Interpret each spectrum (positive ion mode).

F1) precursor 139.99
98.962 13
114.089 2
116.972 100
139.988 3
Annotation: Likely inorganic or metal-containing ion. RT = 7.9 min

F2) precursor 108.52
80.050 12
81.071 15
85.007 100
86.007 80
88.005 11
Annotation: Formula: undetermined. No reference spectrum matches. RT = 7.9 min

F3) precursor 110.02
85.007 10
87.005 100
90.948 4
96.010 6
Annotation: Probably not a sample metabolite as such: magnesium adduct ion, MgC2H4N3O+. This scan alone may not settle the call. RT = 7.9 min

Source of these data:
MS platform: Q Exactive
Preparation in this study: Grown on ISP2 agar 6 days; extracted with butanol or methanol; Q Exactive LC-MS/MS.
Time: 6 days
Medium: ISP2 agar
Strain: J1074
Run type: medium control
Study: Streptomyces albus J1074
Accession: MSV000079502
